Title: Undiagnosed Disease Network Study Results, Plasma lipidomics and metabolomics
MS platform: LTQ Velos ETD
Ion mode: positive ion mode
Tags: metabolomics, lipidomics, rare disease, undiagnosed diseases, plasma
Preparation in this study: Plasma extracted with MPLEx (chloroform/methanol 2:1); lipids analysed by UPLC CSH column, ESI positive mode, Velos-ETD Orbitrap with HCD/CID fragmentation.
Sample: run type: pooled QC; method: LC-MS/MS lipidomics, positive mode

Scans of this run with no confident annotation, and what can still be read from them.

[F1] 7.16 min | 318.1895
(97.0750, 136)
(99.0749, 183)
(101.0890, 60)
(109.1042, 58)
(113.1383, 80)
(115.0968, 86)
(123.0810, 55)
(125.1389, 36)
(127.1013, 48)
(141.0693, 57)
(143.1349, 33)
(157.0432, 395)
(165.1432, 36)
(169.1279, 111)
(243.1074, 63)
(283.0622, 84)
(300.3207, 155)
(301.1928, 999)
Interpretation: Composition C15H28NO6+; not identified further. A better scan would help confirm this. Some main peaks are unassigned, so the spectrum may be mixed.

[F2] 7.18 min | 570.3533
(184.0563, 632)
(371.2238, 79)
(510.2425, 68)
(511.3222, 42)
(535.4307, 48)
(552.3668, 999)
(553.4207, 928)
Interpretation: Ion formula probably C30H53NO7P+. A better scan would help confirm this. Some main peaks are unassigned, so the spectrum may be mixed.

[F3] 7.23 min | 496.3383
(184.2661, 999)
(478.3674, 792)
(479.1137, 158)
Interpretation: Ion formula probably C24H51NO7P+. Some main peaks are unassigned, so the spectrum may be mixed.

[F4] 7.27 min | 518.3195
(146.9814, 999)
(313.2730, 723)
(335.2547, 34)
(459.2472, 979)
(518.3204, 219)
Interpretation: Tentatively the lipid LPC 16:0 (C24H50NO7P, [M+Na]+). Confidence 0.64.
Peak assignments: 146.9814 = C2H5NaO4P+; 313.2730 = C19H37O3+; 459.2472 = C21H41NaO7P+ (loss of C3H9N); 518.3204 = C24H50NNaO7P+ precursor

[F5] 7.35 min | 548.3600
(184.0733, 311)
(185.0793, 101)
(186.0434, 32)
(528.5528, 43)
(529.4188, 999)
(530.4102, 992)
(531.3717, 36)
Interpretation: Ion formula probably C28H53NO7P+. The selected precursor is its M+2 isotope peak.

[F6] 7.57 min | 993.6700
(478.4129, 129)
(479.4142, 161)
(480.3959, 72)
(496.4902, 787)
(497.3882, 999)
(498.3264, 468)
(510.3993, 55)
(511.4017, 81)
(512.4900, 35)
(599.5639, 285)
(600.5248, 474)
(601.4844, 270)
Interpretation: Ion formula probably C48H101N2O14P2+. The selected precursor is its M+2 isotope peak. Confidence 0.54.

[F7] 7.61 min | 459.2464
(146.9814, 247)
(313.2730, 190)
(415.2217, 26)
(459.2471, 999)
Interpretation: Tentatively C=COP(=O)(O)OCC(O)COC(=O)CCCCCCCCCCCCCCC or a related isomer (C21H41O7P, [M+Na]+). Class: Glycerophospholipids. Confidence 0.51.
Candidates for C21H41O7P [M+Na]+, with the chance of each: C=COP(=O)(O)OCC(O)COC(=O)CCCCCCCCCCCCCCC 0.25; CCCCCCCCCCCCCCCC(=O)OCC(O)COP1(=O)OCCO1 (in silico) 0.10; none of these 0.65
Peak assignments: 146.9814 = C2H5NaO4P+; 313.2730 = C19H37O3+; 459.2471 = C21H41NaO7P+ precursor

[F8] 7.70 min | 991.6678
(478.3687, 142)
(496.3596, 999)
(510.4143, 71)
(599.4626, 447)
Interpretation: Composition C48H101N2O14P2+; not identified further. A better scan would help confirm this. Confidence 0.95.
Peak assignments: 510.4143 = C30H56NO5+

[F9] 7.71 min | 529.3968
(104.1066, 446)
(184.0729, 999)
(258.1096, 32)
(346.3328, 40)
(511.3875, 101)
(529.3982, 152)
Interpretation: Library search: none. Tentative formulas, best first: C32H53N2O4+ 0.76; C25H58N2O7P+ 0.23. Under C32H53N2O4+: fragments: 511.3875 C32H51N2O3+, 104.1066 C5H14NO+. Mass differences fit H2O to 511.3875.

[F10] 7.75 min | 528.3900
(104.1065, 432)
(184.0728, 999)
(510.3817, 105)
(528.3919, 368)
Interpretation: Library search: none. Tentative formulas, best first: C28H55N3O4P+ 0.14. Fragments with one fitting formula: 104.1065 C5H14NO+. Possible markers: 104.1065 (choline).

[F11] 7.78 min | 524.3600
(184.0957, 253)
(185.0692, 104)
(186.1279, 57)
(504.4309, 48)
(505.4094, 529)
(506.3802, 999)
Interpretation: Ion formula probably C26H53NO7P+. The selected precursor is its M+2 isotope peak.

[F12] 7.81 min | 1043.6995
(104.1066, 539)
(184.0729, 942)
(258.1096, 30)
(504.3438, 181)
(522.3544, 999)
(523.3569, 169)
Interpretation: Composition C52H105N2O14P2+; not identified further. Class: Glycerophospholipids. Confidence 0.99.
Peak assignments: 104.1066 = C5H14NO+; 184.0729 = C5H15NO4P+

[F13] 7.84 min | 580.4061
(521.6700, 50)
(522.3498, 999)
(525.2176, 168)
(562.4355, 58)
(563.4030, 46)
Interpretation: Ion formula probably C28H59N3O7P+. A better scan would help confirm this. Some main peaks are unassigned, so the spectrum may be mixed.

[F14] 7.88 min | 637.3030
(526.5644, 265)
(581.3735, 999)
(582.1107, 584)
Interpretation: Ion formula probably C33H51O8P2+. This ion alone may not settle the call. Some main peaks are unassigned, so the spectrum may be mixed.

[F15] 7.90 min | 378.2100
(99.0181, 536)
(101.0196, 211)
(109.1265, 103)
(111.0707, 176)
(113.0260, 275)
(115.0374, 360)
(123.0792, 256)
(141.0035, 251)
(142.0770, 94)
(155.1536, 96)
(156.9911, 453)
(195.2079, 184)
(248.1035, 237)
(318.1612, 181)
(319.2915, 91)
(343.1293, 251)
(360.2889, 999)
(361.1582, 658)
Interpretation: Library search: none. No confident formula. Fragments with one fitting formula: 155.1536 C9H19N2+, 99.0181 C3H3N2O2+.

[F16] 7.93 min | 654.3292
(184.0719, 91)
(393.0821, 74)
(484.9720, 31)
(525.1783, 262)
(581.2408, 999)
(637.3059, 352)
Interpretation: Ion formula probably C33H54NO8P2+. Confidence 0.58.
Candidates for C33H50O8P2 [M+NH4]+, with the chance of each: CC(C)(C)c1ccc(OP2(=O)OCC3(CO2)COP(=O)(Oc2ccc(C(C)(C)C)cc2C(C)(C)C)OC3)c(C(C)(C)C)c1 0.33; none of these 0.67
Peak assignments: 184.0719 = C5H15NO4P+; 525.1783 = C25H35O8P2+; 581.2408 = C29H43O8P2+ (loss of C4H11N); 637.3059 = C33H51O8P2+ (loss of NH3)

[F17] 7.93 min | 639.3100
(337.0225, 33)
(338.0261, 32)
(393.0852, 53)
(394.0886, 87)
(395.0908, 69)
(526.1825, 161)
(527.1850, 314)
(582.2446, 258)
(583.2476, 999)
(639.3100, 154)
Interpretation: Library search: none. Tentative formulas, best first: C31H47N2O12+ 0.15. Mass differences fit C4H8 to 583.2476.

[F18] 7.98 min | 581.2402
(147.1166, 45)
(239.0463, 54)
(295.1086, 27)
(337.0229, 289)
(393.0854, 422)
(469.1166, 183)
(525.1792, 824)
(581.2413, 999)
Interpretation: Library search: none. Tentative formulas, best first: C29H43O8P2+ 0.27. Mass differences fit C4H8 to 525.1792. Fragments with one fitting formula: 147.1166 C11H15+.

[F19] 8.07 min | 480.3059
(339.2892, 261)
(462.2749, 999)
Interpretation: Ion formula probably C23H47NO7P+. A better scan would help confirm this.

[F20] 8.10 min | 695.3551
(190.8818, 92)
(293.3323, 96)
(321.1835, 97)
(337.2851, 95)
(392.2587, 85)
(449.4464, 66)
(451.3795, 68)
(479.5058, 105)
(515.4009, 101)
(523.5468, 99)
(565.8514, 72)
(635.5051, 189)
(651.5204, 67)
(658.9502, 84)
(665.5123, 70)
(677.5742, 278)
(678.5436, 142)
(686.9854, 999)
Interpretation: Ion formula probably C35H57N2O8P2+. This ion alone may not settle the call. Some main peaks are unassigned, so the spectrum may be mixed.

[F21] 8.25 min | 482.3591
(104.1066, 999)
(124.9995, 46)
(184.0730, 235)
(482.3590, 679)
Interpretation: Probably LPC O-16:0, C24H52NO6P, as [M+H]+. Confidence 0.84.
Peak assignments: 104.1066 = C5H14NO+; 124.9995 = C2H6O4P+; 184.0730 = C5H15NO4P+; 482.3590 = C24H53NO6P+ precursor

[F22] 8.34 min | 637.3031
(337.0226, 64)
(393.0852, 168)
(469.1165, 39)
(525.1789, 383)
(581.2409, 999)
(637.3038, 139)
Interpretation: Tentatively CC(C)(C)c1ccc(OP2(=O)OCC3(CO2)COP(=O)(Oc2ccc(C(C)(C)C)cc2C(C)(C)C)OC3)c(C(C)(C)C)c1 (C33H50O8P2, [M+H]+). A better scan would help confirm this. Confidence 0.58.
Candidates for C33H50O8P2 [M+H]+, with the chance of each: CC(C)(C)c1ccc(OP2(=O)OCC3(CO2)COP(=O)(Oc2ccc(C(C)(C)C)cc2C(C)(C)C)OC3)c(C(C)(C)C)c1 0.58; none of these 0.42
Peak assignments: 337.0226 = C11H15O8P2+; 393.0852 = C15H23O8P2+; 525.1789 = C25H35O8P2+; 581.2409 = C29H43O8P2+ (loss of C4H8); 637.3038 = C33H51O8P2+ precursor

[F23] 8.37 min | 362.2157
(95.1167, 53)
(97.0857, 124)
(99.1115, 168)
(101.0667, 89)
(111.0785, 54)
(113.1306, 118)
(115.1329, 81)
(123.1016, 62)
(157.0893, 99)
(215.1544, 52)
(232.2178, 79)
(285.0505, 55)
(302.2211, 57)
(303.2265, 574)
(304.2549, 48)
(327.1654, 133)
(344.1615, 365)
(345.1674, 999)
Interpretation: Composition C17H32NO7+; not identified further. A better scan would help confirm this.

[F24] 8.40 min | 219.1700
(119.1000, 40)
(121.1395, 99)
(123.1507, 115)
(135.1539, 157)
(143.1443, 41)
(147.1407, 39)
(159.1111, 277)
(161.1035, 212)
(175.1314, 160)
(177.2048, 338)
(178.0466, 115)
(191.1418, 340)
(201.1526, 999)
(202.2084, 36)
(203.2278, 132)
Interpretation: Ion formula probably C10H23N2O3+. A better scan would help confirm this.

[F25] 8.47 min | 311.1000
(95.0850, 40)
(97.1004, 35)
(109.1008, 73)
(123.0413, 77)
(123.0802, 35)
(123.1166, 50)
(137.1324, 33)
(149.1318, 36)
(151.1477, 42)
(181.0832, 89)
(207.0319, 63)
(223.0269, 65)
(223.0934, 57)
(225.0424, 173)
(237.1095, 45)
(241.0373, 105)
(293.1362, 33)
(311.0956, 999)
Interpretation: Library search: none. No confident formula. Fragments with one fitting formula: 123.0802 C8H11O+, 109.1008 C8H13+, 97.1004 C7H13+, 95.0850 C7H11+.
